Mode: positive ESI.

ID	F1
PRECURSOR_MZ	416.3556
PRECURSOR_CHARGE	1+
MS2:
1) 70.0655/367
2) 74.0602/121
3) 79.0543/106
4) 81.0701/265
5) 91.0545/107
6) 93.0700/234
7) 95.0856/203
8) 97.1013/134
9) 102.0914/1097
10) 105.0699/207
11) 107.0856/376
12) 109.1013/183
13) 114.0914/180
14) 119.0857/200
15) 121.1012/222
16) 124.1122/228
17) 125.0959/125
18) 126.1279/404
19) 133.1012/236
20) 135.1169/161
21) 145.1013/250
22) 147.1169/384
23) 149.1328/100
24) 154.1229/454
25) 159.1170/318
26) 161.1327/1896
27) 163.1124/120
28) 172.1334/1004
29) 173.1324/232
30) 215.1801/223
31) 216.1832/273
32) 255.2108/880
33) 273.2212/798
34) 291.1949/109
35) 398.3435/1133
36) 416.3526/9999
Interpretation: Small ions: 173.1324 C13H17+, 172.1334 C9H18NO2+, 163.1124 C11H15O+, 161.1327 C12H17+, 159.1170 C12H15+, 154.1229 C9H16NO+, 149.1328 C11H17+, 147.1169 C11H15+, 145.1013 C11H13+, 135.1169 C10H15+, 133.1012 C10H13+, 126.1279 C8H16N+, 124.1122 C8H14N+, 121.1012 C9H13+, 119.0857 C9H11+, 114.0914 C6H12NO+, 109.1013 C8H13+, 107.0856 C8H11+, 105.0699 C8H9+, 102.0914 C5H12NO+, 97.1013 C7H13+, 95.0856 C7H11+, 93.0700 C7H9+, 91.0545 C7H7+, 81.0701 C6H9+, 79.0543 C6H7+, 74.0602 C3H8NO+, 70.0655 C4H8N+. Often a marker: 70.0655 (proline immonium); isomers are possible. It comes off at 526 s.

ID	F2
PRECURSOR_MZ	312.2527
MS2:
1) 70.0653/208
2) 72.0809/205
3) 79.0544/170
4) 81.0700/477 <C6H9+>
5) 83.0857/202
6) 84.0809/681 <C5H10N+>
7) 89.0387/295
8) 91.0544/359 <C7H7+>
9) 93.0699/444 <C7H9+>
10) 95.0856/547 <C7H11+>
11) 97.1013/179
12) 107.0857/273
13) 109.1012/1538 <C8H13+>
14) 111.1170/178
15) 112.1121/1653 <C7H14N+>
16) 117.0335/1097 <C8H5O+>
17) 119.0857/431 <C9H11+>
18) 128.1434/276
19) 129.1386/521
20) 136.1122/198
21) 137.0962/452 <C9H13O+>
22) 145.0285/5205
23) 148.1409/356
24) 149.0599/476 <C9H9O2+>
25) 154.1227/4548 <C9H16NO+>
26) 168.1388/339 <C10H18NO+>
27) 172.1333/4626 <C9H18NO2+>
28) 177.0547/7968
29) 184.1699/640 <C11H22NO+>
30) 255.2435/226
31) 277.2154/210
32) 294.2422/1027 <C18H32NO2+ loss of H2O>
33) 294.7588/620
34) 295.2608/182
35) 303.2732/268
36) 312.2527/9999 <C18H34NO3+ precursor>
Interpretation: The ion is C18H34NO3+. A better scan would help confirm this. (p = 0.92). It comes off at 529 s.

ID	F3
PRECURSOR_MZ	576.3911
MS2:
1) 70.0655/395 <C4H8N+>
2) 73.0287/449 <C3H5O2+>
3) 79.0544/217 <C6H7+>
4) 81.0701/489 <C6H9+>
5) 84.0811/268 <C5H10N+>
6) 85.0286/1369 <C4H5O2+>
7) 91.0391/465 <C3H7O3+>
8) 93.0699/268 <C7H9+>
9) 95.0857/360 <C7H11+>
10) 97.0285/1080 <C5H5O2+>
11) 105.0700/447 <C8H9+>
12) 107.0855/467 <C8H11+>
13) 109.0285/376 <C6H5O2+>
14) 109.1013/318 <C8H13+>
15) 115.0392/247 <C5H7O3+>
16) 119.0856/262 <C9H11+>
17) 121.1012/381 <C9H13+>
18) 124.1123/271 <C8H14N+>
19) 126.1278/312 <C8H16N+>
20) 127.0391/614 <C6H7O3+>
21) 131.0858/274 <C10H11+>
22) 133.1014/429 <C10H13+>
23) 135.1171/239 <C10H15+>
24) 142.1227/214 <C8H16NO+>
25) 145.0496/326 <C6H9O4+>
26) 145.1013/441 <C11H13+>
27) 147.1170/782 <C11H15+>
28) 157.1015/577 <C12H13+>
29) 159.1171/648 <C12H15+>
30) 161.1328/1169 <C12H17+>
31) 173.1327/369 <C13H17+>
32) 253.1952/484 <C19H25+>
33) 255.2108/1207 <C19H27+>
34) 416.3545/593 <C27H46NO2+>
35) 558.3820/443
36) 576.3904/9999 <C33H54NO7+ precursor>
Interpretation: Likely formula C33H53NO7 ([M+H]+, ion C33H54NO7+). Likely class: Steroids and steroid derivatives. (p = 0.89). It comes off at 530 s.

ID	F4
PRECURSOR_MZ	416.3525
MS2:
1) 70.0655/443 <C4H8N+>
2) 74.0603/424 <C3H8NO+>
3) 81.0700/243 <C6H9+>
4) 85.0525/184
5) 86.0601/426 <C4H8NO+>
6) 91.0541/145 <C7H7+>
7) 93.0700/379 <C7H9+>
8) 95.0856/274 <C7H11+>
9) 98.0602/224 <C5H8NO+>
10) 105.0700/232 <C8H9+>
11) 107.0857/246 <C8H11+>
12) 109.1013/222 <C8H13+>
13) 111.0807/185 <C7H11O+>
14) 114.0915/185 <C6H12NO+>
15) 119.0860/161 <C9H11+>
16) 121.1012/217 <C9H13+>
17) 124.1122/303 <C8H14N+>
18) 126.0915/155 <C7H12NO+>
19) 126.1278/449 <C8H16N+>
20) 133.1015/213 <C10H13+>
21) 135.1168/152 <C10H15+>
22) 144.1021/490 <C7H14NO2+>
23) 145.1014/253 <C11H13+>
24) 147.1169/426 <C11H15+>
25) 154.1228/1193 <C9H16NO+>
26) 159.1171/357 <C12H15+>
27) 161.1327/1977 <C12H17+>
28) 172.1334/2810 <C9H18NO2+>
29) 173.1329/182 <C13H17+>
30) 198.1490/563 <C11H20NO2+>
31) 216.1600/530
32) 255.2110/876 <C19H27+>
33) 273.2211/799 <C19H29O+>
34) 398.2904/315
35) 398.3427/1116 <C27H44NO+ loss of H2O>
36) 416.3528/9999 <C27H46NO2+ precursor>
Interpretation: [M+H]+ of C27H45NO2, probably Tomatidine, CC1CCC2(NC1)OC1CC3C4CCC5CC(O)CCC5(C)C4CCC3(C)C1C2C. Likely class: Steroids and steroid derivatives. (p = 0.82). It comes off at 536 s.
Structure candidates for C27H45NO2 [M+H]+, most likely first: Tomatidine, CC1CCC2(NC1)OC1CC3C4CCC5CC(O)CCC5(C)C4CCC3(C)C1C2C (82%); none of these (18%)

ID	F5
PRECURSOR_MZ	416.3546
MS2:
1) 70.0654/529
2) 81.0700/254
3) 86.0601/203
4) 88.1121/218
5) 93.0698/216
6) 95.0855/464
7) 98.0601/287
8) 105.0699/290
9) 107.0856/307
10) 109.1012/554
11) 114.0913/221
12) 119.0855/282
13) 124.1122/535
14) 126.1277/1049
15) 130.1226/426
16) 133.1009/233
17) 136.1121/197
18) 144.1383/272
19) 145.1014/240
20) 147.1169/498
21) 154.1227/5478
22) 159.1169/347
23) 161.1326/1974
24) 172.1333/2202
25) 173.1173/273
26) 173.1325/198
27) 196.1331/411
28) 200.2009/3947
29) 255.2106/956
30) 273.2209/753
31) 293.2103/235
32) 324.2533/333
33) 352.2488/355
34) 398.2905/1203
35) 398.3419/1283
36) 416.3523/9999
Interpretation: Small ions: 172.1333 C9H18NO2+, 161.1326 C12H17+, 159.1169 C12H15+, 154.1227 C9H16NO+, 147.1169 C11H15+, 130.1226 C7H16NO+, 126.1277 C8H16N+, 124.1122 C8H14N+, 119.0855 C9H11+, 109.1012 C8H13+, 107.0856 C8H11+, 105.0699 C8H9+, 98.0601 C5H8NO+, 95.0855 C7H11+, 70.0654 C4H8N+. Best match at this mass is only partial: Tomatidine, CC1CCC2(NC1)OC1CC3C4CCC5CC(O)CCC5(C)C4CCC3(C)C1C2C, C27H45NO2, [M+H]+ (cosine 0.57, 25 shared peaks). It comes off at 541 s.

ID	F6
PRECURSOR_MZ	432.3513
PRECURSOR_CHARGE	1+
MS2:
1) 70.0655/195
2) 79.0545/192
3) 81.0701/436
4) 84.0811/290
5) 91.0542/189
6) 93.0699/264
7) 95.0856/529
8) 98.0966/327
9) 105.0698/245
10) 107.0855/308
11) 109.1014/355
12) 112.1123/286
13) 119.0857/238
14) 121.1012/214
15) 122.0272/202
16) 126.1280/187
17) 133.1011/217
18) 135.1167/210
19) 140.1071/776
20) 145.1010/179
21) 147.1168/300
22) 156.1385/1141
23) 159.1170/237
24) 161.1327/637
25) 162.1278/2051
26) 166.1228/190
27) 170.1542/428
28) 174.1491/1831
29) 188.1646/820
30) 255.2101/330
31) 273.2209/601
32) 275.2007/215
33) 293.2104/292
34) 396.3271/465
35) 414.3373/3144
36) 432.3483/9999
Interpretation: Small ions: 174.1491 C9H20NO2+, 170.1542 C10H20NO+, 166.1228 C10H16NO+, 162.1278 C11H16N+, 161.1327 C12H17+, 159.1170 C12H15+, 156.1385 C9H18NO+, 147.1168 C11H15+, 145.1010 C11H13+, 140.1071 C8H14NO+, 135.1167 C10H15+, 133.1011 C10H13+, 126.1280 C8H16N+, 121.1012 C9H13+, 119.0857 C9H11+, 112.1123 C7H14N+, 109.1014 C8H13+, 107.0855 C8H11+, 105.0698 C8H9+, 98.0966 C6H12N+, 95.0856 C7H11+, 93.0699 C7H9+, 91.0542 C7H7+, 84.0811 C5H10N+, 81.0701 C6H9+, 79.0545 C6H7+, 70.0655 C4H8N+. It comes off at 544 s.

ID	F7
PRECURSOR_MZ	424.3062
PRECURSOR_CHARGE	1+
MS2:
1) 70.0654/2165 <C4H8N+>
2) 82.0652/253
3) 84.0809/1743 <C5H10N+>
4) 93.0699/284
5) 109.1013/330
6) 111.0679/653
7) 152.1434/1028 <C10H18N+>
8) 180.1384/9999 <C11H18NO+>
9) 254.1747/221
10) 424.3057/9110 <C24H42NO5+ precursor>
Interpretation: Ion formula probably C24H42NO5+. A better scan would help confirm this. (p = 0.80). It comes off at 553 s.

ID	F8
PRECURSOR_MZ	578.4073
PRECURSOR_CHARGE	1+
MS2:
1) 70.0654/543 <C4H8N+>
2) 73.0287/184 <C3H5O2+>
3) 79.0545/157 <C6H7+>
4) 81.0701/298 <C6H9+>
5) 85.0285/525 <C4H5O2+>
6) 91.0390/395 <C3H7O3+>
7) 91.0542/139 <C7H7+>
8) 93.0699/197 <C7H9+>
9) 95.0856/233 <C7H11+>
10) 97.0285/326 <C5H5O2+>
11) 105.0699/358 <C8H9+>
12) 107.0854/323 <C8H11+>
13) 109.1012/213 <C8H13+>
14) 114.0915/289 <C6H12NO+>
15) 117.0698/98 <C9H9+>
16) 119.0857/222 <C9H11+>
17) 121.1014/180 <C9H13+>
18) 124.1121/323 <C8H14N+>
19) 126.1277/422 <C8H16N+>
20) 131.0855/161 <C10H11+>
21) 133.1013/233 <C10H13+>
22) 135.1166/139 <C10H15+>
23) 145.1012/363 <C11H13+>
24) 147.1170/614 <C11H15+>
25) 149.1328/106 <C11H17+>
26) 159.1169/461 <C12H15+>
27) 161.1326/1339 <C12H17+>
28) 173.1326/309 <C13H17+>
29) 199.1484/137 <C15H19+>
30) 213.1633/102 <C16H21+>
31) 215.1798/170 <C16H23+>
32) 216.1830/128
33) 255.2107/1164 <C19H27+>
34) 273.2208/109 <C19H29O+>
35) 560.3953/865 <C33H54NO6+ loss of H2O>
36) 578.4054/9999 <C33H56NO7+ precursor>
Interpretation: Ion formula probably C33H56NO7+. Likely class: Steroids and steroid derivatives. (p = 0.80). It comes off at 559 s.
Structure candidates for C33H55NO7 [M+H]+, most likely first: CC1CCC2(NC1)OC1CC3C4CCC5CC(OC6OC(CO)C(O)C(O)C6O)CCC5(C)C4CCC3(C)C1C2C (45%); none of these (55%)

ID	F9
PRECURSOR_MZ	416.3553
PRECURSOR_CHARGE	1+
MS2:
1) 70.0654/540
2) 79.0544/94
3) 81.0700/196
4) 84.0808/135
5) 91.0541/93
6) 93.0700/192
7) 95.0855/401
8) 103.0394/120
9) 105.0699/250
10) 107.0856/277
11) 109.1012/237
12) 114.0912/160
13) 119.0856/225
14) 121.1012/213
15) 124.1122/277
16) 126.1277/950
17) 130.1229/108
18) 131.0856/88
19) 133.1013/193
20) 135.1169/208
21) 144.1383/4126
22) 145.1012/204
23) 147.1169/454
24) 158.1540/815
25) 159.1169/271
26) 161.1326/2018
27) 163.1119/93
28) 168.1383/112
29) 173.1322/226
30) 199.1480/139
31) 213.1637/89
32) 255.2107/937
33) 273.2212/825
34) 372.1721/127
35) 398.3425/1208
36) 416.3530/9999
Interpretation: Small ions: 173.1322 C13H17+, 161.1326 C12H17+, 159.1169 C12H15+, 158.1540 C9H20NO+, 147.1169 C11H15+, 144.1383 C8H18NO+, 135.1169 C10H15+, 126.1277 C8H16N+, 124.1122 C8H14N+, 121.1012 C9H13+, 119.0856 C9H11+, 109.1012 C8H13+, 107.0856 C8H11+, 105.0699 C8H9+, 95.0855 C7H11+, 70.0654 C4H8N+. Tentative formulas, best first: C24H50NO2S+ 0.18. It comes off at 569 s.

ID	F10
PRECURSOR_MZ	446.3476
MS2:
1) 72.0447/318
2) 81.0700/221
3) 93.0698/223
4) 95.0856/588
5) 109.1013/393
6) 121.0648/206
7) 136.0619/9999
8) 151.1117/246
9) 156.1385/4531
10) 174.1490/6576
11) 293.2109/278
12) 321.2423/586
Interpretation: Small ions: 174.1490 C9H20NO2+, 156.1385 C9H18NO+, 136.0619 C5H6N5+, 95.0856 C7H11+. Often a marker: 136.0619 (protonated adenine); isomers are possible. It comes off at 570 s.

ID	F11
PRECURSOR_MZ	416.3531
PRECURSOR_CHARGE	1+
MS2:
1) 70.0655/706 <C4H8N+>
2) 79.0545/146
3) 81.0702/213
4) 84.0808/176
5) 93.0700/172
6) 95.0856/608 <C7H11+>
7) 105.0700/371 <C8H9+>
8) 107.0856/284 <C8H11+>
9) 109.1014/291 <C8H13+>
10) 114.0912/187
11) 119.0856/188
12) 121.1011/184
13) 124.1123/282 <C8H14N+>
14) 126.1278/1231 <C8H16N+>
15) 130.1228/832 <C7H16NO+>
16) 131.0856/129
17) 133.1014/185
18) 135.1168/159
19) 144.1384/6093 <C8H18NO+>
20) 145.1013/241
21) 147.1169/445 <C11H15+>
22) 154.1229/156
23) 158.1544/122
24) 159.1170/329 <C12H15+>
25) 161.1327/2008 <C12H17+>
26) 168.1382/175
27) 173.1328/179
28) 255.2109/920 <C19H27+>
29) 273.2212/805 <C19H29O+>
30) 356.2806/233
31) 398.3422/1323 <C27H44NO+ loss of H2O>
32) 416.3530/9999 <C27H46NO2+ precursor>
Interpretation: [M+H]+ of C27H45NO2, probably Tomatidine, CC1CCC2(NC1)OC1CC3C4CCC5CC(O)CCC5(C)C4CCC3(C)C1C2C. Likely class: Steroids and steroid derivatives. (p = 0.78). It comes off at 572 s.
Structure candidates for C27H45NO2 [M+H]+, most likely first: Tomatidine, CC1CCC2(NC1)OC1CC3C4CCC5CC(O)CCC5(C)C4CCC3(C)C1C2C (78%); none of these (22%)

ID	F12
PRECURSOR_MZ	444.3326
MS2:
1) 71.0859/253
2) 81.0701/269
3) 84.0809/386
4) 88.1122/486 <C5H14N+>
5) 93.0701/336
6) 95.0856/723 <C7H11+>
7) 98.0601/438 <C5H8NO+>
8) 109.1013/629 <C8H13+>
9) 112.1121/235
10) 119.0856/212
11) 121.0650/308
12) 124.1124/554 <C8H14N+>
13) 125.0962/207
14) 126.1278/1304 <C8H16N+>
15) 130.1228/861 <C7H16NO+>
16) 136.0620/344
17) 136.1120/423 <C9H14N+>
18) 137.0963/276
19) 144.1386/429 <C8H18NO+>
20) 154.1228/9999 <C9H16NO+>
21) 172.1334/3064 <C9H18NO2+>
22) 173.1176/269
23) 182.1908/432 <C12H24N+>
24) 196.1333/430 <C11H18NO2+>
25) 200.2010/9823 <C12H26NO+>
26) 352.2852/324
27) 380.2786/398
28) 426.3156/1442
Interpretation: Ion formula probably C24H46NO6+. Another ion of the same compound would help confirm this. (p = 0.79). It comes off at 574 s.

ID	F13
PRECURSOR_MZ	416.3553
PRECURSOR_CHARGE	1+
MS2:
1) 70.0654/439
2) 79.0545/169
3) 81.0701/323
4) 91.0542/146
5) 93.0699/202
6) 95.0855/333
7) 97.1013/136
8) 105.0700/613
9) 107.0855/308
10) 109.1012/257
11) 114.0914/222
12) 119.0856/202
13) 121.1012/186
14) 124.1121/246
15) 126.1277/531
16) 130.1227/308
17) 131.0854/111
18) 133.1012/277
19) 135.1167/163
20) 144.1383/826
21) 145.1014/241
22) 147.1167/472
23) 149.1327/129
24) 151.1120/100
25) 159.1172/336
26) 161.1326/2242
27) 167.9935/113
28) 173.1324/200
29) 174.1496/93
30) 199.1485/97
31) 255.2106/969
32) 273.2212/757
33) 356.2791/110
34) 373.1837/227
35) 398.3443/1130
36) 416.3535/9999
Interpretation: Losses from the precursor: H2O to 398.3443. Small ions: 173.1324 C13H17+, 161.1326 C12H17+, 159.1172 C12H15+, 149.1327 C11H17+, 147.1167 C11H15+, 145.1014 C11H13+, 144.1383 C8H18NO+, 135.1167 C10H15+, 133.1012 C10H13+, 130.1227 C7H16NO+, 126.1277 C8H16N+, 124.1121 C8H14N+, 121.1012 C9H13+, 119.0856 C9H11+, 114.0914 C6H12NO+, 109.1012 C8H13+, 107.0855 C8H11+, 105.0700 C8H9+, 97.1013 C7H13+, 95.0855 C7H11+, 93.0699 C7H9+, 91.0542 C7H7+, 81.0701 C6H9+, 79.0545 C6H7+, 70.0654 C4H8N+. Often a marker: 70.0654 (proline immonium); isomers are possible. It comes off at 579 s.

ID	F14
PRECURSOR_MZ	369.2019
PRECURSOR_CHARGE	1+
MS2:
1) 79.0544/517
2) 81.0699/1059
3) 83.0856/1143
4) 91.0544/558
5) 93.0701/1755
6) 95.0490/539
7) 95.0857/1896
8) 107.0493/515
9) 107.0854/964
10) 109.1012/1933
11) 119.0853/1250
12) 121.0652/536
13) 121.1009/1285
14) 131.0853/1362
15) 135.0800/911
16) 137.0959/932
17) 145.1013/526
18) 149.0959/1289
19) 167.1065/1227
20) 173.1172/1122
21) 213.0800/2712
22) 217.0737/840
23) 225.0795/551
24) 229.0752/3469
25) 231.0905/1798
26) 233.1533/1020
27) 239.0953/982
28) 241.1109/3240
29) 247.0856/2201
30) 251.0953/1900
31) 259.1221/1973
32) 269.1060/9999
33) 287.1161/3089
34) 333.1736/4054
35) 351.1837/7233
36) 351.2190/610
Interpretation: Small ions: 145.1013 C11H13+, 131.0853 C10H11+, 121.1009 C9H13+, 121.0652 C8H9O+, 119.0853 C9H11+, 109.1012 C8H13+, 107.0854 C8H11+, 107.0493 C7H7O+, 95.0857 C7H11+, 95.0490 C6H7O+, 93.0701 C7H9+, 91.0544 C7H7+, 83.0856 C6H11+, 81.0699 C6H9+, 79.0544 C6H7+. It comes off at 595 s.

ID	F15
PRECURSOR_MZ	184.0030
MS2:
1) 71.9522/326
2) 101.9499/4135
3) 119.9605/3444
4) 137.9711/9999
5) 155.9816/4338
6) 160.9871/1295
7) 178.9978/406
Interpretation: Reads as inorganic or metal-containing ion. (p = 0.80). It comes off at 606 s.

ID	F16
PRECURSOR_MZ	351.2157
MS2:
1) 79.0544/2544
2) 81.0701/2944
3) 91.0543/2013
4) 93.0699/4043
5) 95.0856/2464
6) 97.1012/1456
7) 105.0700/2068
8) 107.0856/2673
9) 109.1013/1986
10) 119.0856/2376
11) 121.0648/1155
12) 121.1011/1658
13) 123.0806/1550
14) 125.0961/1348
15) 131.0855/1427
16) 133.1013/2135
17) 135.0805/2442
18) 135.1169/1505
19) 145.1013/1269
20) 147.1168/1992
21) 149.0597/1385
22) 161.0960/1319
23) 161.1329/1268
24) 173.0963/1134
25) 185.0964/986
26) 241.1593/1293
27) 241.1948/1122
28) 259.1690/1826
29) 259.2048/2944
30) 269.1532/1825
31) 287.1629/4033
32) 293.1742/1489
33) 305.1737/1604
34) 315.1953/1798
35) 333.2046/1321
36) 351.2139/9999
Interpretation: Losses from the precursor: H2O to 333.2046, 2 H2O to 315.1953, C2H6O to 305.1737. Small ions: 161.1329 C12H17+, 147.1168 C11H15+, 145.1013 C11H13+, 135.1169 C10H15+, 135.0805 C9H11O+, 133.1013 C10H13+, 131.0855 C10H11+, 125.0961 C8H13O+, 123.0806 C8H11O+, 121.1011 C9H13+, 121.0648 C8H9O+, 119.0856 C9H11+, 109.1013 C8H13+, 107.0856 C8H11+, 105.0700 C8H9+, 97.1012 C7H13+, 95.0856 C7H11+, 93.0699 C7H9+, 91.0543 C7H7+, 81.0701 C6H9+, 79.0544 C6H7+. Often a marker: 91.0543 (benzyl or tropylium); isomers are possible. It comes off at 617 s.

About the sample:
Organism or sample type: Solanum lycopersicum
Acquired on: Q Exactive
Study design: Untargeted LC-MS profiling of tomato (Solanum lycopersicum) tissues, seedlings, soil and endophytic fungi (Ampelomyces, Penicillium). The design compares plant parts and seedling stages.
Time: 1 days post planting
Material: Seedling
Method: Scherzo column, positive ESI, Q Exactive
Extract: methanol-water (1:1)
Dataset: Tomato Endophyte Positive Mode
Repository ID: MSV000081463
